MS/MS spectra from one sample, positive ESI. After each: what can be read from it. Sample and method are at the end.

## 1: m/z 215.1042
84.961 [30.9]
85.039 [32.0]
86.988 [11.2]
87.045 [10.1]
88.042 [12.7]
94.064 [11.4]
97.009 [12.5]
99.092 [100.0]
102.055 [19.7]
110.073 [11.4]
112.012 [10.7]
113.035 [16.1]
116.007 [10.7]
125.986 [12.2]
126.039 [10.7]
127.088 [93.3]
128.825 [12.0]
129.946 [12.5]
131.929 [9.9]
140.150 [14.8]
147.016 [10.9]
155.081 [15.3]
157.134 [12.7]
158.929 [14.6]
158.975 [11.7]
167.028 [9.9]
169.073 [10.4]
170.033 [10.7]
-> Best ion formula, uncertain: C9H15N2O4+. This scan alone may not settle the call. Retention time: 1.4 min.

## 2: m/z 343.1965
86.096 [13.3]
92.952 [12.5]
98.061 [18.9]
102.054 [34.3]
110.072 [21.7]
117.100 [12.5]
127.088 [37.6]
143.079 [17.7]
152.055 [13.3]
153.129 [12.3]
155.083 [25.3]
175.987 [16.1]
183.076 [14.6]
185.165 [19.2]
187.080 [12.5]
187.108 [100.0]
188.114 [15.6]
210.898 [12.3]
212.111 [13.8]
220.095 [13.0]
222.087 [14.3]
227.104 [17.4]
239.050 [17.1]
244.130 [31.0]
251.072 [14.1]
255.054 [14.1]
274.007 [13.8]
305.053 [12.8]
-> Best ion formula, uncertain: C15H27N4O5+. The call may need more than this one scan. Retention time: 1.4 min.

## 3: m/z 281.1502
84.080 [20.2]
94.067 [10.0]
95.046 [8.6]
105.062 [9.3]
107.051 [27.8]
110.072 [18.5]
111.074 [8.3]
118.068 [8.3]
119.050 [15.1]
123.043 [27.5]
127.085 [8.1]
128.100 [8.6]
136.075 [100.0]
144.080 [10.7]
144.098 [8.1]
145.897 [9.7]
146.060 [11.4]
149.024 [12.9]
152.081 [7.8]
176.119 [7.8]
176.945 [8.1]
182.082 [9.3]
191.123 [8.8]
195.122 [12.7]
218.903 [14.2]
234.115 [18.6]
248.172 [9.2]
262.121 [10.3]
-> Ion C14H21N2O4+, likely [M+H]+ of C14H20N2O4; structure open. This scan alone may not settle the call. Retention time: 1.4 min.

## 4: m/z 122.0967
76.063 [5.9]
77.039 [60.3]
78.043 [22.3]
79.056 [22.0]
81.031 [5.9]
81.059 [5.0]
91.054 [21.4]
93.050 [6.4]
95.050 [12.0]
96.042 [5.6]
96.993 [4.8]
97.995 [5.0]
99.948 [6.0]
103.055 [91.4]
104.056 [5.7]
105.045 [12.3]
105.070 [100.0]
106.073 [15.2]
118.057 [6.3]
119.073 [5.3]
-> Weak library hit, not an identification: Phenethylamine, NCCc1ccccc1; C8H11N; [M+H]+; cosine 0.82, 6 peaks. Formula candidates: C8H12N+, score 0.70. If right, neutral C8H11N, [M+H]+. Assuming C8H12N+: assigned ions: 105.070 C8H9+, 77.039 C6H5+. Mass differences fit NH3 to 105.070, CH5N to 91.054, C2H7N to 77.039. Retention time: 1.4 min.

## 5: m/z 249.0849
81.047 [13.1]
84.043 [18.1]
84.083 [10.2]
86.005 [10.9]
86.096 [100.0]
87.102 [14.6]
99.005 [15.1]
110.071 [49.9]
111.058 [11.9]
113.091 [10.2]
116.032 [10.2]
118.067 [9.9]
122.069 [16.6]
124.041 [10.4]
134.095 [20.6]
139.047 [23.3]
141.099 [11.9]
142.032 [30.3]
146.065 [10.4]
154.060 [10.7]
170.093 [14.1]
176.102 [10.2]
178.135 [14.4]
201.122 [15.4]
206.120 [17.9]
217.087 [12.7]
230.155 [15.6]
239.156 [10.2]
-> Assigned ions: 139.047 C4H8N2NaO2+, 86.096 C5H12N+. Best ion formula, uncertain: C10H14N2NaO4+. Retention time: 1.5 min.

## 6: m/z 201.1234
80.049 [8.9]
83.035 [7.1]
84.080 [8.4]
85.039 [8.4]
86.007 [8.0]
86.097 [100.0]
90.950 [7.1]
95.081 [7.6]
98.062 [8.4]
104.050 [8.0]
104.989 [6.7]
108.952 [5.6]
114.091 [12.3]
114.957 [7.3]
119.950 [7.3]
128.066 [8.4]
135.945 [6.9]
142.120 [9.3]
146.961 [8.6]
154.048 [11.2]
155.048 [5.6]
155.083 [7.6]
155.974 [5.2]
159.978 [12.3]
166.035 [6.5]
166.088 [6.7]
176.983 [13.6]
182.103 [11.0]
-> Fragment formulas: 114.091 C6H12NO+, 86.097 C5H12N+, 84.080 C5H10N+, 80.049 C5H6N+. Best ion formula, uncertain: C9H17N2O3+. Likely class: Carboxylic acids and derivatives. Retention time: 1.5 min.

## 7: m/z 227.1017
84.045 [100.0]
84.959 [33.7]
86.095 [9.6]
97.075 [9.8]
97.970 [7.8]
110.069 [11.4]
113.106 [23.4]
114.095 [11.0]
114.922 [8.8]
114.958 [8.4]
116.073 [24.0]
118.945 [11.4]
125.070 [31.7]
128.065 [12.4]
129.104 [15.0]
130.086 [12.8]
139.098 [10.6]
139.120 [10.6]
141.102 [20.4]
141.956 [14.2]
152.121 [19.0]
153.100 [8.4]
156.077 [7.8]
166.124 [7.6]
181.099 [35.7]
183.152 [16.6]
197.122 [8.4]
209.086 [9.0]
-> Composition C10H15N2O4+; not identified further. This scan alone may not settle the call. Retention time: 1.5 min.

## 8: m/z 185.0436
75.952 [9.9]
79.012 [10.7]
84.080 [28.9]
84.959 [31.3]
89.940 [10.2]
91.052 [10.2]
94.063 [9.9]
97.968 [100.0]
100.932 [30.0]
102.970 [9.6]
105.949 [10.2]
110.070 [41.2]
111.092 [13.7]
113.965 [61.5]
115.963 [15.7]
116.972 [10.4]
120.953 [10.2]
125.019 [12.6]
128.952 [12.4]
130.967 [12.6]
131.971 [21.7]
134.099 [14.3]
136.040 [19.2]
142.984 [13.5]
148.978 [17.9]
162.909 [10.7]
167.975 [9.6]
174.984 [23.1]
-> No annotation. Retention time: 1.5 min.

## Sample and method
Instrument: maXis
Study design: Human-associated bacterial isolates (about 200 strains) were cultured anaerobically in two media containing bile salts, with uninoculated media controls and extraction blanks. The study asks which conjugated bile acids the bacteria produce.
Sample metadata: time: 72 h anaerobic incubation; medium: fecal culture medium with bile salts; method: polar C18 reverse phase, positive ESI, maXis Q-ToF; run type: medium control; strain: Bacteroides dorei CL02T12C06; extract: methanol
Title: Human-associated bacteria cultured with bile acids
